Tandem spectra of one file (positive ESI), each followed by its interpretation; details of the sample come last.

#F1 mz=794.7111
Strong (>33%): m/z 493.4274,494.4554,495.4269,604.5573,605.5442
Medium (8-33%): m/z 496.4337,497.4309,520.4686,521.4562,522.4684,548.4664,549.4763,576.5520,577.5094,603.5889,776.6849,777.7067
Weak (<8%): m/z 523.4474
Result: Best ion formula, uncertain: C49H94NO6+. What was isolated is the M+2 isotope of that ion. Retention time: 1593 s.

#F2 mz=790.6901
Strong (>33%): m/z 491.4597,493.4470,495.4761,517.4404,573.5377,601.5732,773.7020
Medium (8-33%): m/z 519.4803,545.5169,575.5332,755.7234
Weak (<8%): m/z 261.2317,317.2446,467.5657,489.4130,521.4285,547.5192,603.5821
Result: Main product ions: 601.5732 C37H77O5+, 495.4761 C32H63O3+. Best ion formula, uncertain: C49H92NO6+. Much of the strong signal is not assigned to this ion. Retention time: 1570 s.

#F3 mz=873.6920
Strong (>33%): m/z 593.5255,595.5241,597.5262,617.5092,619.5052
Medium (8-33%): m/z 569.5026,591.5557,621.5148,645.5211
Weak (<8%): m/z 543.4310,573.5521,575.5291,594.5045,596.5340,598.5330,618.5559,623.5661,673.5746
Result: Likely formula C55H94O6 ([M+Na]+, ion C55H94NaO6+). Likely class: Glycerolipids. A better scan would help confirm this. Retention time: 1587 s.

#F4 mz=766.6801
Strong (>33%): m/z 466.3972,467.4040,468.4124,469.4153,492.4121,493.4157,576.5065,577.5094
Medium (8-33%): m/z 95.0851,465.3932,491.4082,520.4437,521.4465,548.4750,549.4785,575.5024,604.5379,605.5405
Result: Best ion formula, uncertain: C47H90NO6+. What was isolated is the M+2 isotope of that ion. Retention time: 1560 s.

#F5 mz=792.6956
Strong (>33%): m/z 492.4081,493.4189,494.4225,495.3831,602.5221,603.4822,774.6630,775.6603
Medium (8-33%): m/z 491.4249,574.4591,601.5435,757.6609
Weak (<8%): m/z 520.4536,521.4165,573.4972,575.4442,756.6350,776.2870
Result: Losses from the precursor: H2O + NH3 to 757.6609. Ion formula C49H92NO6+; adduct and structure open. What was isolated is the M+2 isotope of that ion. Retention time: 1562 s.

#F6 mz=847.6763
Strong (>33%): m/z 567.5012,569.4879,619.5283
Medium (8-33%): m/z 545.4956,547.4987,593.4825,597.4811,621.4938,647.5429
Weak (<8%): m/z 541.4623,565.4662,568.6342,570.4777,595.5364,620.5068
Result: Likely formula C53H92O6 ([M+Na]+, ion C53H92NaO6+). Likely class: Glycerolipids. A better scan would help confirm this. Retention time: 1575 s.

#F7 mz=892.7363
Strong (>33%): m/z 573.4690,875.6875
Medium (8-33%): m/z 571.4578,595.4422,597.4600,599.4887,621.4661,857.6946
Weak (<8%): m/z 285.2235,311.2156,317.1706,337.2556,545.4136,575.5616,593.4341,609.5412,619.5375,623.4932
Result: Best ion formula, uncertain: C57H98NO6+. A better scan would help confirm this. Much of the strong signal is not assigned to this ion. Retention time: 1569 s.

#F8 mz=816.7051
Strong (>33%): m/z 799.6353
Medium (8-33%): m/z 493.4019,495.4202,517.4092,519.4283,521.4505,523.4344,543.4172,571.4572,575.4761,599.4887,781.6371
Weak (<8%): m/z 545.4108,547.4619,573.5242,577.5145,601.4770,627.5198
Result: Assigned ions: 573.5242 C38H69O3+, 523.4344 C32H59O5+. Best ion formula, uncertain: C51H94NO6+. Much of the strong signal is not assigned to this ion. Retention time: 1583 s.

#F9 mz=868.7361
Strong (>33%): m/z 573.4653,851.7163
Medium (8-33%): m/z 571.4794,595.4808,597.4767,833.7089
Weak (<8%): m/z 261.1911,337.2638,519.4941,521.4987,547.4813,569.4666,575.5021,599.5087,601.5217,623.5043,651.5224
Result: Ion formula C55H98NO6+; adduct and structure open. Retention time: 1584 s.

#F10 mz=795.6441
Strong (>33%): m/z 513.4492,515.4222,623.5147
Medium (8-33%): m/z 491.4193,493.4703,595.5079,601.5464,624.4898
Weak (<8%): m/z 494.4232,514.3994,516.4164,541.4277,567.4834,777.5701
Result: Best ion formula, uncertain: C49H88NaO6+. A better scan would help confirm this. Retention time: 1562 s.

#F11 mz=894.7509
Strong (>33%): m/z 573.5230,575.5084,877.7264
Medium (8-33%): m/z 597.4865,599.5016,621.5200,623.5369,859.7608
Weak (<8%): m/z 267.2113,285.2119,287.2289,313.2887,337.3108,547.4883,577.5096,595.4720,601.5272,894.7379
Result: Losses from the precursor: NH3 to 877.7264. Ion formula C57H100NO6+; adduct and structure open. Likely class: Glycerolipids. A better scan would help confirm this. Retention time: 1599 s.

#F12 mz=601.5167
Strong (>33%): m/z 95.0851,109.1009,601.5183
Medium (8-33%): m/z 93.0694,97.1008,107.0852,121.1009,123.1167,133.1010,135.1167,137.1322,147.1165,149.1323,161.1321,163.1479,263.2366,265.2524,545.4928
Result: Assigned ions: 109.1009 C8H13+, 95.0851 C7H11+. Best ion formula, uncertain: C39H69O4+. Retention time: 1564 s.

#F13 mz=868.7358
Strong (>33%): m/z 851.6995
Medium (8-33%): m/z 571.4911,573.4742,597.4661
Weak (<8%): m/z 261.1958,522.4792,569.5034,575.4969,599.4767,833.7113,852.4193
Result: Best ion formula, uncertain: C55H98NO6+. Retention time: 1575 s.

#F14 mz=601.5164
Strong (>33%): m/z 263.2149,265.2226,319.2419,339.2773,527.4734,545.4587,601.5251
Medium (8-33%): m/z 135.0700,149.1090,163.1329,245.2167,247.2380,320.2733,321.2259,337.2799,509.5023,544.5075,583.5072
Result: Losses from the precursor: H2O to 583.5072. Low-mass fragments fit 163.1329 C8H19O3+. No confident formula. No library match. Retention time: 1600 s.

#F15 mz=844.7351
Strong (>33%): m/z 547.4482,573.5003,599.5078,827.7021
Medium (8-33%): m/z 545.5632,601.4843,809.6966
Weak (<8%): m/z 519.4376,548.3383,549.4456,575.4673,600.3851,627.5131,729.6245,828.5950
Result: Ion formula C53H98NO6+; adduct and structure open. A better scan would help confirm this. Retention time: 1598 s.

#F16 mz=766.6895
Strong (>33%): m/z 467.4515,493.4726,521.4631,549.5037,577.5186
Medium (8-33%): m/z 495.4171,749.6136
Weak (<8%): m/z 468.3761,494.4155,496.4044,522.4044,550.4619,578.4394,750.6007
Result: Ion formula C47H92NO6+; adduct and structure open. A better scan would help confirm this. Retention time: 1589 s.

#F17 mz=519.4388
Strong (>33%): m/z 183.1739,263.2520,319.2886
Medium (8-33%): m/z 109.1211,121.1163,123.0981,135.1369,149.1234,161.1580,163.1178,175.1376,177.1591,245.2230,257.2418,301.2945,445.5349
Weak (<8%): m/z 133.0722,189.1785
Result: Ion formula C33H59O4+; adduct and structure open. A better scan would help confirm this. Much of the strong signal is not assigned to this ion. Retention time: 1598 s.

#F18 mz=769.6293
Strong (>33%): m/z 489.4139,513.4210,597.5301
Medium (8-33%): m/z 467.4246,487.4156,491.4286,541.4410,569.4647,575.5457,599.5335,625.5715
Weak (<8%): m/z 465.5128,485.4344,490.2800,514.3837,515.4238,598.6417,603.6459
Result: Ion formula C47H86NaO6+; adduct and structure open. A better scan would help confirm this. Retention time: 1567 s.

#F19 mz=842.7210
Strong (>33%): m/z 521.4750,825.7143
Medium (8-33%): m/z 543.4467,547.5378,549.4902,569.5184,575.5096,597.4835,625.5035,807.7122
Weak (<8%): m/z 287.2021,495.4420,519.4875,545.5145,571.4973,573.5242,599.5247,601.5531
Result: Fragments: 601.5531 C40H73O3+, 545.5145 C33H69O5+, 495.4420 C31H59O4+. Ion formula C53H96NO6+; adduct and structure open. Retention time: 1590 s.

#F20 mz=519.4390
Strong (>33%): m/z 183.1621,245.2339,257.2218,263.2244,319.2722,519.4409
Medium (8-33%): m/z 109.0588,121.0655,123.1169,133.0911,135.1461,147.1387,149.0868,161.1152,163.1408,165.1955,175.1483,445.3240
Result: Ion formula C33H59O4+; adduct and structure open. A better scan would help confirm this. Much of the strong signal is not assigned to this ion. Retention time: 1568 s.

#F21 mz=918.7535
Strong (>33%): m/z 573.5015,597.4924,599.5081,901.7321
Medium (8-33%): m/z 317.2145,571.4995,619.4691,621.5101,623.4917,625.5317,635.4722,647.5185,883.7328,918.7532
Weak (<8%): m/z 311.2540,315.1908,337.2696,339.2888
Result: Main product ions: 625.5317 C45H69O+, 621.5101 C38H69O6+, 573.5015 C41H65O+. Best ion formula, uncertain: C59H100NO6+. Likely class: Glycerolipids. Retention time: 1582 s.

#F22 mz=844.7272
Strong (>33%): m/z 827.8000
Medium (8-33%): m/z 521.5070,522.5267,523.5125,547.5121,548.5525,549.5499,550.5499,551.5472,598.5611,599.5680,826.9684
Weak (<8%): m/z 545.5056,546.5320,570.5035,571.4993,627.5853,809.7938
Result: Ion formula C53H96NO6+; adduct and structure open. What was isolated is the M+2 isotope of that ion. Retention time: 1585 s.

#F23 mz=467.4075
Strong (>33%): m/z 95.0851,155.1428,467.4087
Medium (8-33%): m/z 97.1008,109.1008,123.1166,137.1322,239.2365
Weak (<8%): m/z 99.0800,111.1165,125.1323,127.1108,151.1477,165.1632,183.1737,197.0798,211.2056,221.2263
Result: Assigned ions: 155.1428 C10H19O+, 109.1008 C8H13+, 95.0851 C7H11+. Best ion formula, uncertain: C29H55O4+. Likely class: Glycerolipids. Retention time: 1594 s.

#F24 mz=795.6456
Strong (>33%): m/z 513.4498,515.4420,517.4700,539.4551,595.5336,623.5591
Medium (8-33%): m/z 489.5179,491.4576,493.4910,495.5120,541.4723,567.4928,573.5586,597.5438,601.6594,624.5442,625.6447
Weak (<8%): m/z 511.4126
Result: Likely formula C49H88O6 ([M+Na]+, ion C49H88NaO6+). Likely class: Glycerolipids. A better scan would help confirm this. Retention time: 1570 s.

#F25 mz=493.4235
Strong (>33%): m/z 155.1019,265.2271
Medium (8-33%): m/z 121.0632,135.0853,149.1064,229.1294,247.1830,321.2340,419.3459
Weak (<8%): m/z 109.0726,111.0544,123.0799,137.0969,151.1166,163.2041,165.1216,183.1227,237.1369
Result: Ion formula C31H57O4+; adduct and structure open. A better scan would help confirm this. Much of the strong signal is not assigned to this ion. Retention time: 1592 s.

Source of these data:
Sample origin: Homo sapiens
Instrument: LTQ Velos ETD
Clinical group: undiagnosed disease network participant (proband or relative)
Material: blood plasma
Method: LC-MS/MS lipidomics positive mode
Data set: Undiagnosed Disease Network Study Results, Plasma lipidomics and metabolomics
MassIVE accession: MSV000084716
